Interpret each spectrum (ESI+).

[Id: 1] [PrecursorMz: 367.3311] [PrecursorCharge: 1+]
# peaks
85.0762(100) "C4H9N2+"
109.1025(11) "C8H13+"
95.0865(8) "C7H11+"
183.1885(8)
135.1189(7)
81.0706(7) "C6H9+"
97.1019(4)
86.0800(3)
323.2726(3)
149.1342(3)
123.1180(3)
203.1824(3)
163.1500(3)
133.1023(3)
$$$$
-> Ion formula probably C22H43N2O2+. Confidence 0.68. It comes off at 5.9 min.
Candidates for C22H42N2O2 [M+H]+, with the chance of each: 12-hydroxy-N-pyrrolidin-1-yloctadec-9-enamide, CCCCCCC(O)CC=CCCCCCCCC(=O)NN1CCCC1 (48%); not listed (52%)

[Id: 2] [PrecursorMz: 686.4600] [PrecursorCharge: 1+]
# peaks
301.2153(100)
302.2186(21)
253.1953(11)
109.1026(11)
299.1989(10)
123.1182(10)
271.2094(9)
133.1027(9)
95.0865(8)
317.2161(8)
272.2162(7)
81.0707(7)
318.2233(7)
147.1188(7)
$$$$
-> By mass alone: 95.0865 C7H11+, 81.0707 C6H9+. Formula: undetermined. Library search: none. It comes off at 5.3 min.

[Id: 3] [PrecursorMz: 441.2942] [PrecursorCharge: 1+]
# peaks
441.2961(100) "C26H42NaO4+ (precursor)"
165.0910(89) "C10H13O2+"
188.0707(66)
109.1012(29) "C8H13+"
95.0855(28) "C7H11+"
159.0917(27)
205.1005(25) "C16H13+"
149.0982(23)
81.0700(23) "C6H9+"
179.0703(21) "C10H11O3+"
121.1027(20)
107.0855(16) "C8H11+"
123.1169(16) "C9H15+"
135.1169(14) "C10H15+"
$$$$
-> Ion formula probably C26H42NaO4+. Another ion of the same compound would help confirm this. Confidence 0.68. It comes off at 5.6 min.

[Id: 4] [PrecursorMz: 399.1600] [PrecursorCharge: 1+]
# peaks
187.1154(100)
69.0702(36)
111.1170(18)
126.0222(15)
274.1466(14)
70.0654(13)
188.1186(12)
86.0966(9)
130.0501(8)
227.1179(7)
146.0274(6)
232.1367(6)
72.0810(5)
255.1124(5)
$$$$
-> By mass alone: 130.0501 C5H8NO3+, 111.1170 C8H15+, 86.0966 C5H12N+, 72.0810 C4H10N+, 70.0654 C4H8N+, 69.0702 C5H9+. Formula: undetermined. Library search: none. It comes off at 3.0 min.

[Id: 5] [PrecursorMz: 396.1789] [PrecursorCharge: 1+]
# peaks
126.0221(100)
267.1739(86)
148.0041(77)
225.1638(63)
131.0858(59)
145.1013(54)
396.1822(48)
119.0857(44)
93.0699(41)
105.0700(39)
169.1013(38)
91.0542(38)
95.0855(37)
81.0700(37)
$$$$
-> By mass alone: 169.1013 C13H13+, 145.1013 C11H13+, 131.0858 C10H11+, 119.0857 C9H11+, 105.0700 C8H9+, 95.0855 C7H11+, 93.0699 C7H9+, 91.0542 C7H7+, 81.0700 C6H9+. Commonly read as 91.0542 (benzyl or tropylium), though other structures fit. Candidate ion formulas, none certain: C16H31NO8P+, score 0.33. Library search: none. It comes off at 4.2 min.

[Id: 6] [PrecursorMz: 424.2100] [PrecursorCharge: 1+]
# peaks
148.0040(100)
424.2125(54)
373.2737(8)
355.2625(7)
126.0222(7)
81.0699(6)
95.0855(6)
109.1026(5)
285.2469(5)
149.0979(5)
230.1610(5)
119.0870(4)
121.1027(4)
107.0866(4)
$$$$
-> By mass alone: 95.0855 C7H11+, 81.0699 C6H9+. Formula: undetermined. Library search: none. It comes off at 4.8 min.

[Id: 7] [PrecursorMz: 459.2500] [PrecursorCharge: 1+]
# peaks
285.1840(100) "C19H25O2+ (C6H10N2O4 lost)"
129.0659(54) "C5H9N2O2+"
147.0786(42)
405.1336(42)
130.0501(30) "C5H8NO3+"
239.1797(27) "C18H23+"
286.1892(20)
131.0856(20) "C10H11+"
126.0220(19)
413.2428(19) "C24H33N2O4+ (CH2O2 lost)"
133.1015(18) "C10H13+"
398.2368(17)
349.0701(16)
95.0855(14) "C7H11+"
$$$$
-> Ion formula probably C25H35N2O6+. Confidence 0.69. It comes off at 3.8 min.

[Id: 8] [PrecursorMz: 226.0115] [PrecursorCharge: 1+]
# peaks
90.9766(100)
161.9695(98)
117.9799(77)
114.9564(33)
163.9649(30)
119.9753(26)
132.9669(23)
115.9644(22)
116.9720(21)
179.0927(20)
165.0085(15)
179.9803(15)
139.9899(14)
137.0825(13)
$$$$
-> Formula: undetermined. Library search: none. It comes off at 6.9 min.

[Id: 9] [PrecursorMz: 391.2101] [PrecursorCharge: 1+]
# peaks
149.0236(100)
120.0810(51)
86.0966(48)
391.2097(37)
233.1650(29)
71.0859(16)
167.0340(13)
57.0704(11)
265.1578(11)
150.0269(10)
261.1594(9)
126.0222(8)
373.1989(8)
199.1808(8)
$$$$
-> By mass alone: 120.0810 C8H10N+, 86.0966 C5H12N+, 71.0859 C5H11+, 57.0704 C4H9+. Commonly read as 120.0810 (phenylalanine immonium), 86.0966 (leucine or isoleucine immonium), though other structures fit. Formula: undetermined. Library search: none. It comes off at 3.0 min.

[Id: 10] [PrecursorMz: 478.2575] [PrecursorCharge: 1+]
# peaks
285.1842(100) "C19H25O2+ (C10H11NO3 lost)"
166.0862(63) "C9H12NO2+"
120.0809(54) "C8H10N+"
131.0856(24) "C10H11+"
286.1876(24)
133.1013(18) "C10H13+"
239.1790(9) "C18H23+"
149.0962(9) "C10H13O+"
167.0896(7)
478.2545(7) "C29H36NO5+ (precursor)"
432.2533(6) "C28H34NO3+ (CH2O2 lost)"
126.0220(6)
90.0549(6) "C3H8NO2+"
121.0843(5)
$$$$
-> Likely formula C29H35NO5 ([M+H]+, ion C29H36NO5+). Confidence 0.83. It comes off at 4.9 min.

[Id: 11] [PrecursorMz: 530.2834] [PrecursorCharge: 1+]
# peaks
387.2531(100) "C24H35O4+ (C2H9NO4S lost)"
126.0221(64) "C2H8NO3S+"
512.2688(31) "C26H42NO7S+ (H2O lost)"
388.2563(29)
95.0855(12) "C7H11+"
513.2722(12)
93.0700(9) "C7H9+"
109.1013(8) "C8H13+"
147.1168(8) "C11H15+"
107.0857(7) "C8H11+"
133.1012(6) "C10H13+"
323.2367(6) "C23H31O+"
81.0707(6) "C6H9+"
70.0660(6) "C4H8N+"
$$$$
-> Ion formula probably C26H44NO8S+. Confidence 0.88. It comes off at 3.4 min.

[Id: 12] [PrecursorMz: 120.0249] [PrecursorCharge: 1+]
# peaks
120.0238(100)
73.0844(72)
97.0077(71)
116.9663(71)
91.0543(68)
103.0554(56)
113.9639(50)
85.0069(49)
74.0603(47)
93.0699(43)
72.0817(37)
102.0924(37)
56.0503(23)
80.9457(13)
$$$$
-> Formula: undetermined. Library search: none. It comes off at 8.4 min.

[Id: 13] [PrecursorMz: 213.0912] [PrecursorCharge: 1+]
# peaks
135.0443(100) "C8H7O2+ (C6H6 lost)"
213.0912(91) "C14H13O2+ (precursor)"
107.0492(45) "C7H7O+ (C7H6O lost)"
91.0543(13) "C7H7+ (C7H6O2 lost)"
136.0476(10)
167.0856(10) "C13H11+ (CH2O2 lost)"
103.0544(8) "C8H7+ (C6H6O2 lost)"
121.0286(7) "C7H5O2+ (C7H8 lost)"
95.0855(6)
88.0756(5)
195.0808(4)
81.0707(4)
83.0863(3)
143.0873(3)
$$$$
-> Tentatively Pinosylvin, Oc1cc(O)cc(C=Cc2ccccc2)c1 (C14H12O2, [M+H]+). Likely class: Stilbenes. Confidence 0.61. It comes off at 3.7 min.
Candidates for C14H12O2 [M+H]+, with the chance of each: Pinosylvin, Oc1cc(O)cc(C=Cc2ccccc2)c1 (61%); 2-phenyl-2,3-dihydro-1-benzofuran-4-ol, Oc1cccc2c1CC(c1ccccc1)O2 (4%); not listed (35%)

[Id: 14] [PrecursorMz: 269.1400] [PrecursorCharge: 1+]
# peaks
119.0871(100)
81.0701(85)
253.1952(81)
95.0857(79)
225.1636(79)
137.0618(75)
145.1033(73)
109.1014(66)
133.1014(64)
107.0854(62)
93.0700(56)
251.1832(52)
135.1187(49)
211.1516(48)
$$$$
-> By mass alone: 133.1014 C10H13+, 109.1014 C8H13+, 107.0854 C8H11+, 95.0857 C7H11+, 93.0700 C7H9+, 81.0701 C6H9+. Formula: undetermined. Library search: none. It comes off at 2.9 min.

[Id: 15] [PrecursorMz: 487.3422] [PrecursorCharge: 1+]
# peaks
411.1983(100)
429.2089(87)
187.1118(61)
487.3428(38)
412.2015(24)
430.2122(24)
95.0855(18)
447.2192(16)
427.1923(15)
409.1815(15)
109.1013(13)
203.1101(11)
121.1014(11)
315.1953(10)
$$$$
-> Ion formula probably C30H47O5+. Much of the strong signal is not assigned to this ion. It comes off at 5.0 min.

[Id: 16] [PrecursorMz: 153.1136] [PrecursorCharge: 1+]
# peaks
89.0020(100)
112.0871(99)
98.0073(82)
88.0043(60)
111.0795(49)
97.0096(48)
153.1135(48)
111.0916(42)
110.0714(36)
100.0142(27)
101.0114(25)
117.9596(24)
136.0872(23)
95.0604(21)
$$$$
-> Ion formula probably C7H13N4+. Much of the strong signal is not assigned to this ion. It comes off at 7.7 min.

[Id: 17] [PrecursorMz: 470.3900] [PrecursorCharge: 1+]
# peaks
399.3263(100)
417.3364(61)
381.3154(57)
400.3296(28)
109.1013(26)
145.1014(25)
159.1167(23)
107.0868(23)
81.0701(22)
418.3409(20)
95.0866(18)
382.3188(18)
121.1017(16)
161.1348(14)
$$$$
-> By mass alone: 159.1167 C12H15+, 145.1014 C11H13+, 121.1017 C9H13+, 109.1013 C8H13+, 107.0868 C8H11+, 95.0866 C7H11+, 81.0701 C6H9+. Formula: undetermined. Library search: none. It comes off at 4.5 min.

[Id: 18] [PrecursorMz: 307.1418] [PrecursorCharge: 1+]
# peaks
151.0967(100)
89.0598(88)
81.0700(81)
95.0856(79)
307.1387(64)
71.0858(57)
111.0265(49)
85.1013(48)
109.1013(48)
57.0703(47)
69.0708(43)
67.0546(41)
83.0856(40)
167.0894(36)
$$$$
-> By mass alone: 109.1013 C8H13+, 95.0856 C7H11+, 89.0598 C4H9O2+, 85.1013 C6H13+, 83.0856 C6H11+, 81.0700 C6H9+, 71.0858 C5H11+, 69.0708 C5H9+, 67.0546 C5H7+, 57.0703 C4H9+. Commonly read as 89.0598 (polyethylene glycol unit), though other structures fit. Formula: undetermined. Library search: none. It comes off at 5.2 min.

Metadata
Organism: Mus musculus
MS platform: Q Exactive
Study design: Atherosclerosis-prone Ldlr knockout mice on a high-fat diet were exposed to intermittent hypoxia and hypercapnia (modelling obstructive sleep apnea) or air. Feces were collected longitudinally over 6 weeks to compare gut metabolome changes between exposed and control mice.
Treatment: air (control)
Time: age 10.5 weeks
Material: feces
Medium: high-fat diet
Method: RPLC positive mode Q Exactive
Health: healthy
Genotype: Ldlr knockout
Study: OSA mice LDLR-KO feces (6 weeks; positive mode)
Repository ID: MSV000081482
